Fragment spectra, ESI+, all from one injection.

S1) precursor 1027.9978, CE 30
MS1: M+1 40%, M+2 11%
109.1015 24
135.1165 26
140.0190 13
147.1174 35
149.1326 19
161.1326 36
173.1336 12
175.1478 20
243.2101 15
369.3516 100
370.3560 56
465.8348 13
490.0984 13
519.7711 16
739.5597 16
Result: Low-mass fragments fit 161.1326 C12H17+, 149.1326 C11H17+, 135.1165 C10H15+. Formula: undetermined. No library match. Eluted at 21.5 min.

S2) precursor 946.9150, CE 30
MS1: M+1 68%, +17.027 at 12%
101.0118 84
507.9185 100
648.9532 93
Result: Best ion formula, uncertain: C61H120NO5+. This scan alone may not settle the call. Much of the strong signal is not assigned to this ion. Eluted at 21.8 min.

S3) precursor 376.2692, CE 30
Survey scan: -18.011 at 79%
60.9922 57 CHO3+
87.8726 41
88.1118 100 C5H14N+
307.8471 45
Result: Best ion formula, uncertain: C19H38NO6+. Estimated probability 0.53. Eluted at 21.4 min.

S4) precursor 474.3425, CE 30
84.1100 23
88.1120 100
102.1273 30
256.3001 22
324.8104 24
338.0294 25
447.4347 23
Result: Low-mass fragments fit 102.1273 C6H16N+, 88.1120 C5H14N+. Formula candidates: C25H48NO7+ 0.33. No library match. Eluted at 21.3 min.

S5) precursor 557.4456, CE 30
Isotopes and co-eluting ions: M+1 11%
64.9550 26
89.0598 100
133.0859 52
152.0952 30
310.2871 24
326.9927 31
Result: Likely Octaethylene glycol monododecyl ether, CCCCCCCCCCCCOCCOCCOCCOCCOCCOCCOCCOCCO or a close isomer (C28H58O9, [M+NH4]+). Class: Organooxygen compounds. The selected precursor is its M+1 isotope peak. Estimated probability 0.70. Eluted at 21.8 min.

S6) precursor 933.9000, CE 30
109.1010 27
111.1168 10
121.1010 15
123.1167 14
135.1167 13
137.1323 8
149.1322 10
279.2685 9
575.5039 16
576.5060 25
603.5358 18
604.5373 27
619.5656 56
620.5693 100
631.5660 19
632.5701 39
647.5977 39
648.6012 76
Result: Low-mass fragments fit 149.1322 C11H17+, 137.1323 C10H17+, 135.1167 C10H15+, 123.1167 C9H15+, 121.1010 C9H13+, 111.1168 C8H15+, 109.1010 C8H13+. Formula: undetermined. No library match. Eluted at 21.6 min.

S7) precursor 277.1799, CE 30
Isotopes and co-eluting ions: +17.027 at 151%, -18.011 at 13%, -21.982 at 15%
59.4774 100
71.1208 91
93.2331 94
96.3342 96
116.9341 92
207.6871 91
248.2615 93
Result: Best ion formula, uncertain: C17H25O3+. Another ion of the same compound would help confirm this. Much of the strong signal is not assigned to this ion. Eluted at 21.6 min.

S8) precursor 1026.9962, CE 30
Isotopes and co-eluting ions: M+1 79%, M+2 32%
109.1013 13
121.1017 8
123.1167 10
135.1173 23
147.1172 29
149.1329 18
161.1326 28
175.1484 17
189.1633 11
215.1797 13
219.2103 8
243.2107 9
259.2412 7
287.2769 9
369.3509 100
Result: Low-mass fragments fit 161.1326 C12H17+, 123.1167 C9H15+, 109.1013 C8H13+. Formula: undetermined. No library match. Eluted at 21.5 min.

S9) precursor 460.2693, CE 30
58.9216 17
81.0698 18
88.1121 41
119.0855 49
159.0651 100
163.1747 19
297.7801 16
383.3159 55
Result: Low-mass fragments fit 159.0651 C7H11O4+, 119.0855 C9H11+, 88.1121 C5H14N+, 81.0698 C6H9+. Formula: undetermined. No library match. The spectrum may be mixed. Eluted at 21.7 min.

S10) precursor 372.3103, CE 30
88.1120 100 C5H14N+
102.1278 70 C6H16N+
103.9068 32
217.7802 32
Result: Best ion formula, uncertain: C21H42NO4+. Estimated probability 0.68. Eluted at 21.3 min.

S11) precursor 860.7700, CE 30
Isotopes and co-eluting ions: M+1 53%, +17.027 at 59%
119.6363 24
227.0921 23
575.5024 100 C37H67O4+
Result: Likely formula C54H98O6 ([M+NH4]+, ion C54H102NO6+). Class: Glycerolipids. This scan alone may not settle the call. Estimated probability 0.88. Eluted at 21.7 min.

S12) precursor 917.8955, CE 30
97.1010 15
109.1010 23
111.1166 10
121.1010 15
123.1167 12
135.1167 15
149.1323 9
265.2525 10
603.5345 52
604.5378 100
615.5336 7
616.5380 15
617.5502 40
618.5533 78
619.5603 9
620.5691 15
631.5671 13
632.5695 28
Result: Low-mass fragments fit 149.1323 C11H17+, 135.1167 C10H15+, 123.1167 C9H15+, 121.1010 C9H13+, 111.1166 C8H15+, 109.1010 C8H13+, 97.1010 C7H13+. Formula: undetermined. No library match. Eluted at 21.3 min.

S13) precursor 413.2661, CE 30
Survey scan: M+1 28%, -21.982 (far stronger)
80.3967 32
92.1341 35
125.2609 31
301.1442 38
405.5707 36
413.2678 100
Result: Best ion formula, uncertain: C24H38NaO4+. This scan alone may not settle the call. Much of the strong signal is not assigned to this ion. Eluted at 21.5 min.

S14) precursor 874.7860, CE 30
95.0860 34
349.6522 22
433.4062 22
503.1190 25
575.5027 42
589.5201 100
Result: Ion formula C55H104NO6+; adduct and structure open. The spectrum may be mixed. Eluted at 21.6 min.

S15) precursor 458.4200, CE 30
54.9545 22
88.1116 100 C5H14N+
95.9717 21
102.1277 47 C6H16N+
404.8012 22
Result: Best ion formula, uncertain: C27H56NO4+. Estimated probability 0.87. Eluted at 21.3 min.

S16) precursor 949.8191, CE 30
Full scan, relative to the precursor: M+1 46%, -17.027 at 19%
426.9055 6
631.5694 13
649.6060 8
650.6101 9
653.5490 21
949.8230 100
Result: Ion formula C60H110NaO6+; adduct and structure open. Another ion of the same compound would help confirm this. Eluted at 21.5 min.

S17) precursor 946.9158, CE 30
109.1008 26 C8H13+
111.1166 13 C8H15+
121.1010 11 C9H13+
123.1167 15 C9H15+
135.1167 15 C10H15+
149.1325 9 C11H17+
265.2522 12 C18H33O+
589.5200 37
603.5342 25
617.5502 49
631.5645 10
633.5810 76 C41H77O4+
634.5881 11
645.5822 14
647.5972 100 C42H79O4+
648.6007 15
659.5969 10
661.6124 32 C43H81O4+
Result: Best ion formula, uncertain: C61H120NO5+. Another ion of the same compound would help confirm this. Estimated probability 0.65. The spectrum may be mixed. Eluted at 21.6 min.

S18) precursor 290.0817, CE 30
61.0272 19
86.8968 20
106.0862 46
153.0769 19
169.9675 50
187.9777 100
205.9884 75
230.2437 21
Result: Low-mass fragments fit 106.0862 C4H12NO2+. Formula: undetermined. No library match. The spectrum may be mixed. Eluted at 21.7 min.

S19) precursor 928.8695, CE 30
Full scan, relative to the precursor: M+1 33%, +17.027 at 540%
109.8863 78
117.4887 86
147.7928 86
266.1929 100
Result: Best ion formula, uncertain: C60H114NO5+. This scan alone may not settle the call. Much of the strong signal is not assigned to this ion. Eluted at 21.8 min.

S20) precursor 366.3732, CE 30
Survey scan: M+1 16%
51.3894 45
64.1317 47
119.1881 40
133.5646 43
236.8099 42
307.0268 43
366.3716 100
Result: Best ion formula, uncertain: C24H48NO+. This scan alone may not settle the call. Much of the strong signal is not assigned to this ion. Eluted at 21.7 min.

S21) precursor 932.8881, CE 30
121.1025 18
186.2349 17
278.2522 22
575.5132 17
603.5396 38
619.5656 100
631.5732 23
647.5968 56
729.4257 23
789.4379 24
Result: Best ion formula, uncertain: C60H116NO5+. The selected precursor is its M+2 isotope peak. The spectrum may be mixed. Eluted at 21.7 min.

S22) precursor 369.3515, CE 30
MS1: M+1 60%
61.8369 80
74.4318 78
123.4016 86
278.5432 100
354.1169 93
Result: Ion formula C27H45+; adduct and structure open. This scan alone may not settle the call. Much of the strong signal is not assigned to this ion. Eluted at 21.6 min.

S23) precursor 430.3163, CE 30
55.8997 47
88.1119 100 C5H14N+
102.1278 68 C6H16N+
268.8915 47
Result: Best ion formula, uncertain: C23H44NO6+. Estimated probability 0.54. Eluted at 21.3 min.

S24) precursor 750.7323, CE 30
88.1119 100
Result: Low-mass fragments fit 88.1119 C5H14N+. Formula candidates: C48H96NO4+ 0.24. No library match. Eluted at 21.3 min.

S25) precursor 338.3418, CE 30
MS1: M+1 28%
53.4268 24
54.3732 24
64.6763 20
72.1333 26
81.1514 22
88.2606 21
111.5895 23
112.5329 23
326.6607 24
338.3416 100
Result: Best ion formula, uncertain: C22H44NO+. This scan alone may not settle the call. Much of the strong signal is not assigned to this ion. Eluted at 21.6 min.

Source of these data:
Organism or sample type: Caenorhabditis elegans
Mass spectrometer: Thermo Orbitrap ID-X Tribrid
Material: whole worms (day 1 adults)
Time: day 1 adult
Method: positive mode lipidomics, C18
Medium: NGM plates with OP50, 51 mM NaCl
Genotype: osm-8(dr170) mutant
This injection: sample source: C.Elegans tissue
Title: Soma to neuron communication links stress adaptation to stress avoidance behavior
